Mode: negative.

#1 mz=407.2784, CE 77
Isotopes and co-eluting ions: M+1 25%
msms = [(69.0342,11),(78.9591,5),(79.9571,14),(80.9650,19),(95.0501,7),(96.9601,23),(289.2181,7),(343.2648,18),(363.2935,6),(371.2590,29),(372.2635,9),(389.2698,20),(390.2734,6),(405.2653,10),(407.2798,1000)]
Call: [M-H]- of C24H40O5; a weak lead is cholic acid, CC(CCC(=O)O)C1CCC2C3C(O)CC4CC(O)CCC4(C)C3CC(O)C12C or something close to it. Eluted at 7.6 min.

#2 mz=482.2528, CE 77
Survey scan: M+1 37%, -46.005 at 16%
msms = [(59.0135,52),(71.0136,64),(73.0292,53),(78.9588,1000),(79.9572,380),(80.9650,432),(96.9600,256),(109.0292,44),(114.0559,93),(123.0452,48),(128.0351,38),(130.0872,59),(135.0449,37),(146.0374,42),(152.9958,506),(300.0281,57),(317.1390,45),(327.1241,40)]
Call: Ion formula probably C21H41NO9P-. Estimated probability 0.59. Eluted at 7.6 min.
Assigned peaks: 317.1390 = C18H21O5- (loss of C3H20NO4P); 152.9958 = C3H6O5P-; 130.0872 = C6H12NO2-; 123.0452 = C7H7O2-; 114.0559 = C5H8NO2-; 109.0292 = C6H5O2-; 78.9588 = O3P-; 73.0292 = C3H5O2-; 71.0136 = C3H3O2-; 59.0135 = C2H3O2-

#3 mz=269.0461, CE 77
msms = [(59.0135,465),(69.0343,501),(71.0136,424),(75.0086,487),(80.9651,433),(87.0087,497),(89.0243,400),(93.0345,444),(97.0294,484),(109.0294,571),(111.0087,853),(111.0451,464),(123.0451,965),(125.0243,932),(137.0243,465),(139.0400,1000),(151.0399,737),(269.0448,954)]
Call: Tentative formulas, best first: C15H9O5- (96% of fragment height). Top candidate: [M-H]- of C15H10O5. Assuming C15H9O5-: assigned ions: 137.0243 C7H5O3-, 111.0087 C5H3O3-, 87.0087 C3H3O3-, 71.0136 C3H3O2-. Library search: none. The spectrum may be mixed. Eluted at 7.6 min.

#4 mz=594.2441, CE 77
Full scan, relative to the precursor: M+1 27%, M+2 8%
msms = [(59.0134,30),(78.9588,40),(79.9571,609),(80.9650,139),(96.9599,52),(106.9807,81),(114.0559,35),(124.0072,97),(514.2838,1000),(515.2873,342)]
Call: Ion C26H44NO10S2-, likely [M-H]- of C26H45NO10S2; structure open. Likely class: Steroids and steroid derivatives. Estimated probability 0.83. Eluted at 7.6 min.
Chance of each structure for C26H45NO10S2 [M-H]-: CC(CCC(=O)NCCS(=O)(=O)O)C1CCC2C3C(OS(=O)(=O)O)CC4CC(O)CCC4(C)C3CC(O)C12C, p=0.13; CC(CCC(=O)NCCS(=O)(=O)O)C1CCC2C3C(OS(=O)(=O)O)C(O)C4CC(O)CCC4(C)C3CCC12C, p=0.11; 3-Sulfocholyltaurine, CC(CCC(=O)NCCS(=O)(=O)O)C1CCC2C3C(O)CC4CC(OS(=O)(=O)O)CCC4(C)C3CC(O)C12C, p=0.10; something else, p=0.66
Assigned peaks: 514.2838 = C26H44NO7S- (loss of SO3); 124.0072 = C2H6NO3S-; 106.9807 = C2H3O3S-; 96.9599 = HO4S-; 80.9650 = HO3S-

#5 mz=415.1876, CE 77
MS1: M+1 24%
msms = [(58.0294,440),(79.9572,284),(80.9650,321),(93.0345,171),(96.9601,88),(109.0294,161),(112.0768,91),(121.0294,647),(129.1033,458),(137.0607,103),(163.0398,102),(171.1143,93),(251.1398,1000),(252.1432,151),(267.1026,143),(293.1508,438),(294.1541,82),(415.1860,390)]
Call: Ion formula probably C22H27N2O6-. Estimated probability 0.83. Eluted at 7.6 min.
Assigned peaks: 415.1860 = C22H27N2O6- (precursor); 293.1508 = C15H21N2O4- (loss of C7H6O2); 267.1026 = C17H15O3- (loss of C5H12N2O3); 251.1398 = C13H19N2O3- (loss of C9H8O3); 171.1143 = C8H15N2O2-; 163.0398 = C9H7O3-; 137.0607 = C8H9O2-; 129.1033 = C6H13N2O-; 121.0294 = C7H5O2-; 112.0768 = C6H10NO-; 109.0294 = C6H5O2-; 93.0345 = C6H5O-; 58.0294 = C2H4NO-

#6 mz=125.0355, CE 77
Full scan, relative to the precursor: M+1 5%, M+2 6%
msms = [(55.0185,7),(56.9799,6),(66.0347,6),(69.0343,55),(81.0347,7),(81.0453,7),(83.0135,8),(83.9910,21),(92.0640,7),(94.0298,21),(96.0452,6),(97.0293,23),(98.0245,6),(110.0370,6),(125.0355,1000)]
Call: Ion formula C5H5N2O2-; adduct and structure open. Eluted at 7.7 min.

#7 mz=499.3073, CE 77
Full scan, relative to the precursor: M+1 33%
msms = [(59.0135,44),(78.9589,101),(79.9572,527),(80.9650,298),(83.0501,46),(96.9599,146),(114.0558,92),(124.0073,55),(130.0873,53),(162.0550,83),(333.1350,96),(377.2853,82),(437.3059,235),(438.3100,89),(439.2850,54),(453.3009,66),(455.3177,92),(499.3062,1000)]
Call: Ion formula probably C30H43O6-. Another ion of the same compound would help confirm this. Eluted at 7.6 min.

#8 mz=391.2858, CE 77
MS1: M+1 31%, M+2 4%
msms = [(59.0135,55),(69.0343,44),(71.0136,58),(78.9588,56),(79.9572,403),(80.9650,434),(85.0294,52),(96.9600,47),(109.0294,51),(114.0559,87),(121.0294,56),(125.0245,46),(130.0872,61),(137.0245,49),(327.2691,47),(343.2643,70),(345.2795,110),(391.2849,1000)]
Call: Neutral losses: CH2O2 to 345.2795, CH2O2 + H2O to 327.2691. Small ions: 130.0872 C6H12NO2-, 125.0245 C6H5O3-, 114.0559 C5H8NO2-, 109.0294 C6H5O2-, 85.0294 C4H5O2-, 71.0136 C3H3O2-, 69.0343 C4H5O-, 59.0135 C2H3O2-. No formula scored well. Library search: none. Eluted at 7.6 min.

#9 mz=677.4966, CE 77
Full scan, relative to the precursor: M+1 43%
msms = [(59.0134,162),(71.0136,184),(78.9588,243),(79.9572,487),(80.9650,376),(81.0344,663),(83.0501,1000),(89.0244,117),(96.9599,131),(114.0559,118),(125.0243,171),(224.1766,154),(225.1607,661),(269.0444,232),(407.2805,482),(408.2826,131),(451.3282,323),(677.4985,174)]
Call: Small ions: 125.0243 C6H5O3-, 114.0559 C5H8NO2-, 89.0244 C3H5O3-, 83.0501 C5H7O-, 81.0344 C5H5O-, 71.0136 C3H3O2-, 59.0134 C2H3O2-. No formula scored well. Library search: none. Eluted at 7.6 min.

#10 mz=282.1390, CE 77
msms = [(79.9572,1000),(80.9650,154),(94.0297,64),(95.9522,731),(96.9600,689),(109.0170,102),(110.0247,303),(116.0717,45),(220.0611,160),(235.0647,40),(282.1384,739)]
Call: Ion formula probably C11H24NO5S-. Estimated probability 0.61. Eluted at 7.6 min.
Assigned peaks: 282.1384 = C11H24NO5S- (precursor); 116.0717 = C5H10NO2- (loss of C6H14O3S); 110.0247 = C5H4NO2- (loss of C6H20O3S); 109.0170 = C5H3NO2-•; 96.9600 = HO4S- (loss of C11H23NO); 94.0297 = C5H4NO- (loss of C6H20O4S); 80.9650 = HO3S-

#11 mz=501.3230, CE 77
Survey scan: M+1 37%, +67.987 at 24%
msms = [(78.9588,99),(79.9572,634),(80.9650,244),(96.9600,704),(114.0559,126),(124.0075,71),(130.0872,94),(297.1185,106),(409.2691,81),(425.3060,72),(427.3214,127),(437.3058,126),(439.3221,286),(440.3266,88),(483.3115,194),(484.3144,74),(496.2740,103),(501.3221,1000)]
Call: Ion formula C30H45O6-; adduct and structure open. Much of the strong signal is not assigned to this ion. Eluted at 7.6 min.

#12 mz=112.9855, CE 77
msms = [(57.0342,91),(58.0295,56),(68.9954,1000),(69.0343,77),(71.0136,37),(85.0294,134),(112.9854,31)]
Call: [M-H]- of C2HF3O2; best candidate, uncertain: Trifluoroacetic acid, O=C(O)C(F)(F)F. This spectrum alone may not be enough to confirm it. Estimated probability 0.58. The spectrum may be mixed. Eluted at 7.6 min.
Chance of each structure for C2HF3O2 [M-H]-: Trifluoroacetic acid, O=C(O)C(F)(F)F, p=0.58; something else, p=0.42
Assigned peaks: 112.9854 = C2F3O2- (precursor); 68.9954 = CF3- (loss of CO2)

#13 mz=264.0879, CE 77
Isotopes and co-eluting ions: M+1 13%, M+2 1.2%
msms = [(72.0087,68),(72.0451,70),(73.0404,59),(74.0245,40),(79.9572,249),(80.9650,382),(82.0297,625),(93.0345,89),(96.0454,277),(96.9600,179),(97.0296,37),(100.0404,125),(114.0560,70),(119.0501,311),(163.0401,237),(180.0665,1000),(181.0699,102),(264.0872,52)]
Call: Ion C13H14NO5-, likely [M-H]- of C13H15NO5; structure open. Likely class: Carboxylic acids and derivatives. Estimated probability 0.88. Eluted at 7.7 min.
Chance of each structure for C13H15NO5 [M-H]-: O=CCCC(=O)NC(Cc1ccc(O)cc1)C(=O)O (in silico), p=0.12; something else, p=0.88
Assigned peaks: 264.0872 = C13H14NO5- (precursor); 180.0665 = C9H10NO3- (loss of C4H4O2); 163.0401 = C9H7O3- (loss of C4H7NO2); 119.0501 = C8H7O- (loss of C5H7NO4); 114.0560 = C5H8NO2- (loss of C8H6O3); 100.0404 = C4H6NO2- (loss of C9H8O3); 96.0454 = C5H6NO- (loss of C8H8O4); 93.0345 = C6H5O- (loss of C7H9NO4); 82.0297 = C4H4NO- (loss of C9H10O4); 72.0451 = C3H6NO- (loss of C10H8O4); 72.0087 = C2H2NO2- (loss of C11H12O3)

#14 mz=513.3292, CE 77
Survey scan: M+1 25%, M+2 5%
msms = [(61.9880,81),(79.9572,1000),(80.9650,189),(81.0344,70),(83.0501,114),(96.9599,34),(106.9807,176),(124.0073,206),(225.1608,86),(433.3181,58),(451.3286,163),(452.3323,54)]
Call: Small ions: 83.0501 C5H7O-, 81.0344 C5H5O-. No formula scored well. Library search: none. Eluted at 7.6 min.

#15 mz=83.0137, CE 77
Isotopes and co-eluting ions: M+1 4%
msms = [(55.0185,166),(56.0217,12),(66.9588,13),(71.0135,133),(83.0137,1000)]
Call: Ion C4H3O2-, likely [M-H]- of C4H4O2; structure open. Estimated probability 0.87. Eluted at 7.7 min.
Chance of each structure for C4H4O2 [M-H]-: Penitricin D, C=C1C(=O)C1O, p=0.37; 3-methylcyclopropane-1,2-dione, CC1C(=O)C1=O, p=0.11; Tetrolic acid, CC#CC(=O)O, p=0.09; something else, p=0.43
Assigned peaks: 83.0137 = C4H3O2- (precursor); 55.0185 = C3H3O- (loss of CO)

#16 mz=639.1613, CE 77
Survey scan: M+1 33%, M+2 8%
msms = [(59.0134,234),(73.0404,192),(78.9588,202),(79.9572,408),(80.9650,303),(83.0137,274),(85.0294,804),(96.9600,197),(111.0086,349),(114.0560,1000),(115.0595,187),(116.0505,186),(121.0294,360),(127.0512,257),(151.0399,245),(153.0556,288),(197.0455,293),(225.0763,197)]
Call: Small ions: 153.0556 C8H9O3-, 127.0512 C5H7N2O2-, 116.0505 C8H6N-, 114.0560 C5H8NO2-, 111.0086 C5H3O3-, 85.0294 C4H5O2-, 83.0137 C4H3O2-, 73.0404 C2H5N2O-, 59.0134 C2H3O2-. No formula scored well. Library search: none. Eluted at 7.6 min.

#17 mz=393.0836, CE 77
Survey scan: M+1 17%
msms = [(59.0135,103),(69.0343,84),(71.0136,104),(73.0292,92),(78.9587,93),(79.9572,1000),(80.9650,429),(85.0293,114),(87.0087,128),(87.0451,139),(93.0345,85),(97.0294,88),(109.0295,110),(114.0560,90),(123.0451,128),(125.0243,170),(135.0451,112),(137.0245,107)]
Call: Small ions: 125.0243 C6H5O3-, 123.0451 C7H7O2-, 114.0560 C5H8NO2-, 109.0295 C6H5O2-, 97.0294 C5H5O2-, 93.0345 C6H5O-, 87.0451 C4H7O2-, 87.0087 C3H3O3-, 85.0293 C4H5O2-, 73.0292 C3H5O2-, 71.0136 C3H3O2-, 69.0343 C4H5O-, 59.0135 C2H3O2-. Tentative formulas, best first: C19H21O5S2- (92% of fragment height). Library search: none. Eluted at 7.6 min.

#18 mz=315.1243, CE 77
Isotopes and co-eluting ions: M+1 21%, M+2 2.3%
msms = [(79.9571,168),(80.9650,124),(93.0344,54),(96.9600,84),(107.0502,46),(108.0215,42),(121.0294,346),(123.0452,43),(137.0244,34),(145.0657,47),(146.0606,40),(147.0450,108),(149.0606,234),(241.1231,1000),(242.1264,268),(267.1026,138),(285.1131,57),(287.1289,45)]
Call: Neutral losses: C2H2O3 to 241.1231. Tentative formulas, best first: C18H19O5- (71% of fragment height). Top candidate: [M-H]- of C18H20O5. Assuming C18H19O5-: assigned ions: 287.1289 C17H19O4-, 285.1131 C17H17O4-, 267.1026 C17H15O3-, 241.1231 C16H17O2-, 149.0606 C9H9O2-, 147.0450 C9H7O2-, 145.0657 C10H9O-, 123.0452 C7H7O2-, 121.0294 C7H5O2-, 107.0502 C7H7O-, 93.0344 C6H5O-. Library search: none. Eluted at 7.6 min.

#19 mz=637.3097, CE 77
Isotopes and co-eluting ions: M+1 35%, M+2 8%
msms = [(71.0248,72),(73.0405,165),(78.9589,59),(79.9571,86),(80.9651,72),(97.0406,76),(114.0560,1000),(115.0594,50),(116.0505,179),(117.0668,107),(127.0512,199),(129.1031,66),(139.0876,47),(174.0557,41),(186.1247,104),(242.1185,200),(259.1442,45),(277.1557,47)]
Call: Small ions: 129.1031 C6H13N2O-, 127.0512 C5H7N2O2-, 117.0668 C4H9N2O2-, 116.0505 C8H6N-, 114.0560 C5H8NO2-, 97.0406 C4H5N2O-, 73.0405 C2H5N2O-, 71.0248 C2H3N2O-. Tentative formulas, best first: C31H49N4O6S2- (93% of fragment height). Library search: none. Eluted at 7.6 min.

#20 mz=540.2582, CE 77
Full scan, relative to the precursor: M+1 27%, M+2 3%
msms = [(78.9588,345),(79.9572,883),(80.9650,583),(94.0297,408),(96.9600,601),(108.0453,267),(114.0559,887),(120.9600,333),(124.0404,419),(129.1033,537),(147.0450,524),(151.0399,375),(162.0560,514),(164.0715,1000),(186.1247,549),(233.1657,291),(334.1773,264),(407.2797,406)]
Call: Small ions: 129.1033 C6H13N2O-, 124.0404 C6H6NO2-, 114.0559 C5H8NO2-, 108.0453 C6H6NO-, 94.0297 C5H4NO-. No formula scored well. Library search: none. Eluted at 7.6 min.

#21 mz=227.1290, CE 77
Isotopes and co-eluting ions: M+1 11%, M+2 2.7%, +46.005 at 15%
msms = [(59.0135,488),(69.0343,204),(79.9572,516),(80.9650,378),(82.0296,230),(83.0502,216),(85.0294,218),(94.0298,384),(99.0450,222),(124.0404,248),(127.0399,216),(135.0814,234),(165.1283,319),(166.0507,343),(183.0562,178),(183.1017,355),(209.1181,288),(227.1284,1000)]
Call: Ion formula probably C12H19O4-. Estimated probability 0.90. Eluted at 7.7 min.
Chance of each structure for C12H20O4 [M-H]-: Herbarumin i, CCCC1OC(=O)CCCC=CC(O)C1O, p=0.14; something else, p=0.86
Assigned peaks: 227.1284 = C12H19O4- (precursor); 209.1181 = C12H17O3- (loss of H2O); 183.1017 = C10H15O3- (loss of C2H4O); 165.1283 = C11H17O- (loss of CH2O3); 135.0814 = C9H11O- (loss of C3H8O3); 127.0399 = C6H7O3- (loss of C6H12O); 99.0450 = C5H7O2- (loss of C7H12O2); 85.0294 = C4H5O2- (loss of C8H14O2); 83.0502 = C5H7O- (loss of C7H12O3); 69.0343 = C4H5O- (loss of C8H14O3); 59.0135 = C2H3O2- (loss of C10H16O2)

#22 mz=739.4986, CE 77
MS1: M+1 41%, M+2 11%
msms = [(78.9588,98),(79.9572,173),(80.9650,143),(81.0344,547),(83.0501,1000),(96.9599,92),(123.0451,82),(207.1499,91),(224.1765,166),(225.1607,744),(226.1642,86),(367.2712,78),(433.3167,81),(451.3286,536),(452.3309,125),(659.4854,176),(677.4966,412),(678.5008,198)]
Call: Small ions: 123.0451 C7H7O2-, 83.0501 C5H7O-, 81.0344 C5H5O-. No formula scored well. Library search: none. Eluted at 7.6 min.

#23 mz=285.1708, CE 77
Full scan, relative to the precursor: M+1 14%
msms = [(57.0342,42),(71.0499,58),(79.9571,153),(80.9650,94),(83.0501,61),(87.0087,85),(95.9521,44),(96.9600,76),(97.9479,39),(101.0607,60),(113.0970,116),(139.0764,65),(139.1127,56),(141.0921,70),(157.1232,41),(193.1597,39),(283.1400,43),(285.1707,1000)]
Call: Ion C15H25O5-, likely [M-H]- of C15H26O5; structure open. Estimated probability 0.94. Eluted at 7.7 min.
Assigned peaks: 285.1707 = C15H25O5- (precursor); 193.1597 = C13H21O- (loss of C2H4O4); 157.1232 = C9H17O2- (loss of C6H8O3); 141.0921 = C8H13O2- (loss of C7H12O3); 139.1127 = C9H15O- (loss of C6H10O4); 139.0764 = C8H11O2- (loss of C7H14O3); 113.0970 = C7H13O- (loss of C8H12O4); 101.0607 = C5H9O2- (loss of C10H16O3); 87.0087 = C3H3O3- (loss of C12H22O2); 83.0501 = C5H7O-; 71.0499 = C4H7O-; 57.0342 = C3H5O-

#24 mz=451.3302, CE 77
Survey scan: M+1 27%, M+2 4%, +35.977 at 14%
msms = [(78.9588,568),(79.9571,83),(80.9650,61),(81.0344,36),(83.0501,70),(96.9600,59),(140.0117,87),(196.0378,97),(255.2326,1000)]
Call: Small ions: 83.0501 C5H7O-. Tentative formulas, best first: C22H48N2O5P- (79% of fragment height). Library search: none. Eluted at 7.6 min.

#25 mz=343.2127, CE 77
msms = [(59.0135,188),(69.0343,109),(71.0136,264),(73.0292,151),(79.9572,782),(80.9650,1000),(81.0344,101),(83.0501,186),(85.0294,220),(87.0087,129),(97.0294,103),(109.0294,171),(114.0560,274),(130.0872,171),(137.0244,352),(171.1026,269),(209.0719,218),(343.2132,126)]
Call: Ion formula probably C18H31O6-. The spectrum may be mixed. Eluted at 7.6 min.

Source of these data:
Species named by the depositors: Mus musculus
MS platform: Thermo Q Exactive Orbitrap
Sample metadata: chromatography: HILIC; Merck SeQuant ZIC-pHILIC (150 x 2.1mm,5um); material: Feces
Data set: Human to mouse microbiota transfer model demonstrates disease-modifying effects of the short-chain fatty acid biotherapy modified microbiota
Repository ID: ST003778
